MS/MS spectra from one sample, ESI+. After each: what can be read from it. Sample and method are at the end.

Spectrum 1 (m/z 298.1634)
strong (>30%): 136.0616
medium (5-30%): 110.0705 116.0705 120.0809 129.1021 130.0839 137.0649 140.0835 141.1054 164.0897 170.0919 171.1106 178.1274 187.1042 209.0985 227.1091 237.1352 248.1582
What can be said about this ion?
Low-mass fragments fit 120.0809 C8H10N+, 116.0705 C5H10NO2+, 110.0705 C5H8N3+. Often a marker: 120.0809 (phenylalanine immonium), 110.0705 (histidine immonium); isomers are possible. RT 2.8 min.

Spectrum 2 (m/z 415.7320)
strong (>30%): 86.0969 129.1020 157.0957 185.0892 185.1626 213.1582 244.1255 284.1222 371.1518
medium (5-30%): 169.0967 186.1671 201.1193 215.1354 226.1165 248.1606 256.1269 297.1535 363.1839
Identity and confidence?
Low-mass fragments fit 86.0969 C5H12N+. Often a marker: 86.0969 (leucine or isoleucine immonium); isomers are possible. RT 2.8 min.

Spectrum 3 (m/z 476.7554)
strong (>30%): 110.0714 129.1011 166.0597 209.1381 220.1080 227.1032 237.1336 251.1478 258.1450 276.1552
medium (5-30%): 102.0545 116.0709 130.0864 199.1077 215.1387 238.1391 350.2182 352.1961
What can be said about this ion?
Low-mass fragments fit 130.0864 C6H12NO2+, 116.0709 C5H10NO2+, 102.0545 C4H8NO2+. RT 2.8 min.

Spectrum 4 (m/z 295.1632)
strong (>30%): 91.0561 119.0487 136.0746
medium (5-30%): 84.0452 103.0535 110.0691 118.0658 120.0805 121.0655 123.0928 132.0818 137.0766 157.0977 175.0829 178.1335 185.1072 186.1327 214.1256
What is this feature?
Likely H-Tyr-Ile-OH, CCC(C)C(NC(=O)C(N)Cc1ccc(O)cc1)C(=O)O or a close isomer (C15H22N2O4, [M+H]+). RT 2.9 min.
Possible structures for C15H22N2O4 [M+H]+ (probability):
0.10 H-Tyr-Ile-OH, CCC(C)C(NC(=O)C(N)Cc1ccc(O)cc1)C(=O)O
0.05 H-Tyr-Leu-OH, CC(C)CC(NC(=O)C(N)Cc1ccc(O)cc1)C(=O)O
0.04 H-Leu-Tyr-OH, CC(C)CC(N)C(=O)NC(Cc1ccc(O)cc1)C(=O)O
0.81 something else
Assigned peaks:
185.1072: C12H13N2+ (loss of C3H10O4)
157.0977: C7H13N2O2+ (loss of C8H10O2)
136.0746: C8H10NO+ (loss of C7H13NO3)
121.0655: C8H9O+ (loss of C7H14N2O3)
120.0805: C8H10N+ (loss of C7H13NO4)
119.0487: C8H7O+ (loss of C7H16N2O3)
118.0658: C8H8N+ (loss of C7H15NO4)
103.0535: C8H7+ (loss of C7H16N2O4)
84.0452: C4H6NO+

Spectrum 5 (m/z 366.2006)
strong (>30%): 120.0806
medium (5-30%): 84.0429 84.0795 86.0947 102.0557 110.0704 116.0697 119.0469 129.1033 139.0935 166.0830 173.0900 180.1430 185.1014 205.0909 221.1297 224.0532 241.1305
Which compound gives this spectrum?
Low-mass fragments fit 120.0806 C8H10N+, 116.0697 C5H10NO2+, 110.0704 C5H8N3+, 102.0557 C4H8NO2+. Often a marker: 120.0806 (phenylalanine immonium), 110.0704 (histidine immonium); isomers are possible. RT 3.0 min.

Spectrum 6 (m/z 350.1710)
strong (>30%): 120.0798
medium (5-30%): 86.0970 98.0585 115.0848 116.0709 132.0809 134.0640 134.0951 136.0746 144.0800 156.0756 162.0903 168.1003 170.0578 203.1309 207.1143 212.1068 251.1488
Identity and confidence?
Low-mass fragments fit 144.0800 C10H10N+, 132.0809 C9H10N+, 120.0798 C8H10N+, 116.0709 C5H10NO2+, 86.0970 C5H12N+. Often a marker: 120.0798 (phenylalanine immonium); isomers are possible. RT 3.1 min.

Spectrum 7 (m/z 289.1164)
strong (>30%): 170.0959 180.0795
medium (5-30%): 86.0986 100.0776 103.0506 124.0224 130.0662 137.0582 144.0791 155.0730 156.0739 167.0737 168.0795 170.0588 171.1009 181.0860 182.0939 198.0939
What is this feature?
Ion C15H17N2O4+, likely [M+H]+ of C15H16N2O4; structure open. RT 3.2 min.
Possible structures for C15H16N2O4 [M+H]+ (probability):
0.34 O=C(O)CCC1NC(C(=O)O)Cc2c1[nH]c1ccccc21
0.03 O=C(O)CCC1(C(=O)O)NCCc2c1[nH]c1ccccc21
0.03 O=[N+]([O-])c1ccc(N2C3C2C2CCC3C23OCCO3)cc1
0.60 something else
Assigned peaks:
182.0939: C10H14O3+•
181.0860: C10H13O3+ (loss of C5H4N2O)
180.0795: C13H10N+ (loss of C2H7NO4)
170.0959: C12H12N+ (loss of C3H5NO4)
170.0588: C11H8NO+ (loss of C4H9NO3)
168.0795: C12H10N+ (loss of C3H7NO4)
155.0730: C11H9N+•
103.0506: C3H7N2O2+ (loss of C12H10O2)

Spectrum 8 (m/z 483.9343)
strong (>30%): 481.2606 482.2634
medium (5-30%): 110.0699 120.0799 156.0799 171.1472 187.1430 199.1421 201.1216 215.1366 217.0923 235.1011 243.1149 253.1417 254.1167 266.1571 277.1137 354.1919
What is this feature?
Low-mass fragments fit 156.0799 C11H10N+, 120.0799 C8H10N+. Often a marker: 120.0799 (phenylalanine immonium); isomers are possible. RT 3.3 min.

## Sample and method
Organisms in the study include: Homo sapiens, Bacteria
MS platform: Orbitrap Fusion
Preparation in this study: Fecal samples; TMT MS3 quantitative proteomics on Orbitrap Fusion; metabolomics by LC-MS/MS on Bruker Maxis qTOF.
Dataset: UC Severity Multiomics MSV000082094
MassIVE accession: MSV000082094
